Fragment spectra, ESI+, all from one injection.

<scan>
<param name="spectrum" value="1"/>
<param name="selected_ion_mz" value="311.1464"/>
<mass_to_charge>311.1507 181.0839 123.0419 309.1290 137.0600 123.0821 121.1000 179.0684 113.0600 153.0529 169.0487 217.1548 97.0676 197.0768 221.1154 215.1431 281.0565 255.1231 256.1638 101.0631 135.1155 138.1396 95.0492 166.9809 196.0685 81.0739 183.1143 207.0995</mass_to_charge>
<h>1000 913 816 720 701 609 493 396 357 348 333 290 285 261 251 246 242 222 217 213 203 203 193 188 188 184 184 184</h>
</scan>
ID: Unknown. Retention 560 s.

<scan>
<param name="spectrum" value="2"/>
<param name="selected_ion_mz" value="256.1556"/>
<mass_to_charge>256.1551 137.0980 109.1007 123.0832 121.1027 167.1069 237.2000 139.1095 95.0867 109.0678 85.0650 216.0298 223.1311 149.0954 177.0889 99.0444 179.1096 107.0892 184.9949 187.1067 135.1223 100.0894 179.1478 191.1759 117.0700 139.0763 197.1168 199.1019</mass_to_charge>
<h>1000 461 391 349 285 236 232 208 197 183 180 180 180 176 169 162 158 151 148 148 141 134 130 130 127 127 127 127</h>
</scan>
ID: Best ion formula, uncertain: C13H22NO4+. A better scan would help confirm this. Retention 567 s.

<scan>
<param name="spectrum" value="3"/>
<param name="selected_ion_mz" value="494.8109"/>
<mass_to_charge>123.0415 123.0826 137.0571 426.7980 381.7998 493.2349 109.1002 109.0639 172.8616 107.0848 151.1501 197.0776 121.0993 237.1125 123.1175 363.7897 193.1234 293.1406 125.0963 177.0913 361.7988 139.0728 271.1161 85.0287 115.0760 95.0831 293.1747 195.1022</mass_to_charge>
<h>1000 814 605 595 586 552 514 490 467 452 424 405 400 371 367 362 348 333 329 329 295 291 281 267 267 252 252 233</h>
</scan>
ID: Low-mass fragments fit 123.1175 C9H15+, 115.0760 C6H11O2+, 85.0287 C4H5O2+. Retention 566 s.

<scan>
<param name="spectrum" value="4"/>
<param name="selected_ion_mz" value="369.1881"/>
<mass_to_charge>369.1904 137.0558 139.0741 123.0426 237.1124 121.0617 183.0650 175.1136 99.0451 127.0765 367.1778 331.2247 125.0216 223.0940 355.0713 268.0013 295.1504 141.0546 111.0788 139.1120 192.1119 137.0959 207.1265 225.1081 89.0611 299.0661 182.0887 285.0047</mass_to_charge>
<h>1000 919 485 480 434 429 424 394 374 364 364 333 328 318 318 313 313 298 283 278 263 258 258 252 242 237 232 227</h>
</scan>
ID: Low-mass fragments fit 127.0765 C7H11O2+, 99.0451 C5H7O2+. Retention 569 s.

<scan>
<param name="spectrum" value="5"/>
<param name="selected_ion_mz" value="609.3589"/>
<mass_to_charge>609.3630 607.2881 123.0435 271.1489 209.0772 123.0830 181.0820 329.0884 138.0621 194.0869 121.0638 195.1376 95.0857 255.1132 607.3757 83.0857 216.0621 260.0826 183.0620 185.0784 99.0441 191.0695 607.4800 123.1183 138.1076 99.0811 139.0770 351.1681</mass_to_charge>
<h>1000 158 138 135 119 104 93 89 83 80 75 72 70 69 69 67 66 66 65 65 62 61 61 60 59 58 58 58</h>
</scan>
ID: Best ion formula, uncertain: C31H54NaO10+. A better scan would help confirm this. Retention 562 s.

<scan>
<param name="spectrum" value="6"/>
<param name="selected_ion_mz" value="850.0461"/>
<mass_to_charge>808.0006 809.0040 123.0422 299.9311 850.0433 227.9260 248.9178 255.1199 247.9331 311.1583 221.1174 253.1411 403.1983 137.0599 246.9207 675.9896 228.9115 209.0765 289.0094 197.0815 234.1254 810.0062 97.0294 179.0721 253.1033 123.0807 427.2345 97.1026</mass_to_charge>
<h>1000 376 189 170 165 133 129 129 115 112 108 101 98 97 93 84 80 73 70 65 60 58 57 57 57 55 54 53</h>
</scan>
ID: Losses from the precursor: C3H6 to 808.0006. Low-mass fragments fit 97.0294 C5H5O2+. Retention 547 s.

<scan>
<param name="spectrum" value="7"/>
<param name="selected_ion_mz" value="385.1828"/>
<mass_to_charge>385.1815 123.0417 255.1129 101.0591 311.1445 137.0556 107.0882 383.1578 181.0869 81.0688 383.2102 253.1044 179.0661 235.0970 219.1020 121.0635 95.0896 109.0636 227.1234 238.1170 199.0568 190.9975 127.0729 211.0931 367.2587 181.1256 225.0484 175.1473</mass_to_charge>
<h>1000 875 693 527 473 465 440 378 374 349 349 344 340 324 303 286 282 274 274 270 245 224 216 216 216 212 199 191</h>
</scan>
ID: Reads as siloxane background ion. A better scan would help confirm this. Estimated probability 0.93. Retention 557 s.

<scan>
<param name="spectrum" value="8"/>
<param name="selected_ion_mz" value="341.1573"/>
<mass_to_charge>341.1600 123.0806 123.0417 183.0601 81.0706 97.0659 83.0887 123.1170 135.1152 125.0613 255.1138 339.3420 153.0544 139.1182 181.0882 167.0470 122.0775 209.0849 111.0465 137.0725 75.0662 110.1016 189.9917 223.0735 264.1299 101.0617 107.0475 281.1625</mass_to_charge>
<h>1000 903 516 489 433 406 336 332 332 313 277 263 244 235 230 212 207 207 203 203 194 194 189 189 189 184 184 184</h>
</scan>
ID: Best ion formula, uncertain: C15H26NaO7+. This spectrum alone may not be enough to confirm it. Some main peaks are unassigned, so the spectrum may be mixed. Retention 572 s.

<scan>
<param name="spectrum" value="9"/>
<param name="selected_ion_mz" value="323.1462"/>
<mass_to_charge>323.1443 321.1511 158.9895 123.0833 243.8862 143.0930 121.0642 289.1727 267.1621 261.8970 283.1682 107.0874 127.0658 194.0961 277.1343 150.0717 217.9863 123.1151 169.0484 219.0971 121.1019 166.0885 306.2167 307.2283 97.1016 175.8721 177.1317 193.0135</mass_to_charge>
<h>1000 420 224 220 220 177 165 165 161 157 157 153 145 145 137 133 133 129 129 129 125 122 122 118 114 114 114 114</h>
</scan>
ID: Low-mass fragments fit 121.1019 C9H13+, 97.1016 C7H13+. Retention 544 s.

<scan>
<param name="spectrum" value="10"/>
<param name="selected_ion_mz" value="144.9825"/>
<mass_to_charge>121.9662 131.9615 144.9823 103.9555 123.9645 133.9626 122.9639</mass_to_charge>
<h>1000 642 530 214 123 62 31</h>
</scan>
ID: Reads as inorganic or metal-containing ion. Estimated probability 0.80. Retention 568 s.

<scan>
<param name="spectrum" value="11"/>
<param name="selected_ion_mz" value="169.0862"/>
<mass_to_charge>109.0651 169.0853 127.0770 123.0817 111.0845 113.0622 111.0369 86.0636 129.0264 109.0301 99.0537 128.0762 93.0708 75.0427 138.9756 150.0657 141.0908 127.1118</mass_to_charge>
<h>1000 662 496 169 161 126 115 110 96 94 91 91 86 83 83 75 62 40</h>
<ann>"C7H9O+ (C2H4O2 lost)" "precursor" "" "C8H11O+ (CH2O2 lost)" "" "" "" "" "" "" "" "" "C7H9+ (C2H4O3 lost)" "" "" "" "C8H13O2+ (CO lost)" ""</ann>
</scan>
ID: C9H13O3+; most likely C9H12O3 as [M+H]+. No structure assigned. Estimated probability 0.84. Retention 559 s.
Ranked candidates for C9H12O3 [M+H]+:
- (2,5-dimethylideneoxan-4-yl) acetate, C=C1CC(OC(C)=O)C(=C)CO1: 0.10
- (5-hydroxy-4-methylcyclohexa-1,5-dien-1-yl) acetate, CC(=O)OC1=CCC(C)C(O)=C1: 0.05
- (5,5-dimethyl-4-oxocyclopent-2-en-1-yl) acetate, CC(=O)OC1C=CC(=O)C1(C)C: 0.04
- not listed: 0.81

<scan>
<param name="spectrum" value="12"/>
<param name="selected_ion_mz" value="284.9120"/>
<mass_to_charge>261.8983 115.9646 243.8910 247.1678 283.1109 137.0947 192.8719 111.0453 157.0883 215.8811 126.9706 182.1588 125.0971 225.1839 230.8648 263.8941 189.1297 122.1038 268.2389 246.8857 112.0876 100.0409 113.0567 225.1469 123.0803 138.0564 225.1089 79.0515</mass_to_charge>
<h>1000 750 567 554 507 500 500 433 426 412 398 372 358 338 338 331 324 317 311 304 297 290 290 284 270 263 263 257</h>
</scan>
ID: No confident match or formula. Retention 559 s.

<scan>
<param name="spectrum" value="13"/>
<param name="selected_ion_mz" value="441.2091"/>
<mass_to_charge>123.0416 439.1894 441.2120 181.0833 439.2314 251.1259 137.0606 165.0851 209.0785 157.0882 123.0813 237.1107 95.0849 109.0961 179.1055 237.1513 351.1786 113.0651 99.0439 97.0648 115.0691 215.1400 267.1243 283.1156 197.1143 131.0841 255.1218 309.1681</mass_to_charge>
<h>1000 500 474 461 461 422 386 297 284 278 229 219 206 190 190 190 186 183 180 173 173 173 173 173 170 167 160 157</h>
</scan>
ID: Losses from the precursor: C5H8O4 to 309.1681. Low-mass fragments fit 123.0813 C8H11O+, 95.0849 C7H11+. Retention 562 s.

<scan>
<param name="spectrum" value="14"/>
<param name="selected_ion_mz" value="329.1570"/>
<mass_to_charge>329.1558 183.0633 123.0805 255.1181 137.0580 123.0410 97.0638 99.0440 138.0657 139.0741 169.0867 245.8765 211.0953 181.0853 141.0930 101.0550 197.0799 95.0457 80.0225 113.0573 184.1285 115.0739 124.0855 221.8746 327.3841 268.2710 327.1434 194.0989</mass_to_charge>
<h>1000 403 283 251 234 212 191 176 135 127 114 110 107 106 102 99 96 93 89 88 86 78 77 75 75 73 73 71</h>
<ann>"precursor" "C7H12NaO4+" "C8H11O+" "" "C6H10NaO2+" "C5H8NaO2+" "" "C5H7O2+" "" "C6H12NaO2+" "C9H13O3+" "" "C9H16NaO4+" "" "" "" "C8H14NaO4+" "" "" "C4H10NaO2+" "" "" "" "" "" "" "" ""</ann>
</scan>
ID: Best ion formula, uncertain: C14H26NaO7+. This ion alone may not settle the call. Estimated probability 0.78. Retention 549 s.

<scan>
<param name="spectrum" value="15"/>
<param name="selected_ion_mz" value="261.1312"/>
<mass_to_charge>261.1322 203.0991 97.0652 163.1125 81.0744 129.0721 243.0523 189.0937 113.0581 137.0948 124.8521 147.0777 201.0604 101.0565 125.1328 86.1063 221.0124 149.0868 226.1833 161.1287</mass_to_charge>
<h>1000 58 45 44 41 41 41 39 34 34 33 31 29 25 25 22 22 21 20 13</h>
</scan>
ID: Low-mass fragments fit 163.1125 C11H15O+, 97.0652 C6H9O+. Retention 552 s.

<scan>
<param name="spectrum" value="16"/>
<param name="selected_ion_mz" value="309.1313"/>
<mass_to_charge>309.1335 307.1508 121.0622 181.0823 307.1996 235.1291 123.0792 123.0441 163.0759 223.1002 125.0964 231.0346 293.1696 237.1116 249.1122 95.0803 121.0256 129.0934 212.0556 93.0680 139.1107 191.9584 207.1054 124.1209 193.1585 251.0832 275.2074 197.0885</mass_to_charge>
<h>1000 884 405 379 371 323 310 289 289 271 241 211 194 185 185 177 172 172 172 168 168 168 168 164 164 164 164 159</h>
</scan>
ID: Unknown. Retention 542 s.

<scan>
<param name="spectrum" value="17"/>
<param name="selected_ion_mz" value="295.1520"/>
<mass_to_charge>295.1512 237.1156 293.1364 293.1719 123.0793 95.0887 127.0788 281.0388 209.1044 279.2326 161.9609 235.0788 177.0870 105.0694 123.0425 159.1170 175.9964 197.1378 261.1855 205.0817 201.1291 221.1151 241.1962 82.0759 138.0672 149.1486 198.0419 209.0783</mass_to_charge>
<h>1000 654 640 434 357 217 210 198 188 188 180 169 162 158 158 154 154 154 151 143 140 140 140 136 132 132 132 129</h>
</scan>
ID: Low-mass fragments fit 159.1170 C12H15+, 105.0694 C8H9+. Retention 557 s.

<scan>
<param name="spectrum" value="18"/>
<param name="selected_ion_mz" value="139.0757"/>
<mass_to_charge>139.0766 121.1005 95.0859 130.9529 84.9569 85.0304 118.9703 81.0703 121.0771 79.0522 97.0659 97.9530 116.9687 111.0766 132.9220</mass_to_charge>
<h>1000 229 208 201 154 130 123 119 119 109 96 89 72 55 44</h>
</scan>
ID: C8H11O2+; most likely C8H10O2 as [M+H]+. No structure assigned. Retention 573 s.

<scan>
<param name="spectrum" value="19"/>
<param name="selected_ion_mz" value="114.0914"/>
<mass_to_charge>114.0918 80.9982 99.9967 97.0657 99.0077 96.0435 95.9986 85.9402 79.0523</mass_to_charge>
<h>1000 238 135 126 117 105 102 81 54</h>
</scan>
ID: Best ion formula, uncertain: C6H12NO+. Retention 570 s.

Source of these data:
Organism: Eggerthella lenta
MS platform: maXis
Preparation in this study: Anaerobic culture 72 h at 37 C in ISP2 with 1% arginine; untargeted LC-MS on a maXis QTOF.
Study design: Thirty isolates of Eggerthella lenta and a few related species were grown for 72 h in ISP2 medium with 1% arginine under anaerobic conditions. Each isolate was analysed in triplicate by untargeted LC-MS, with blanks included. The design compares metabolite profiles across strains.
Medium: ISP2 with 1% arginine
Setting: anaerobic, 37 C
Time: 72 h
Strain: 28B
Method: maXis
Study: UCSF E lenta cultures of 30 isolates
Keywords: culture
Accession: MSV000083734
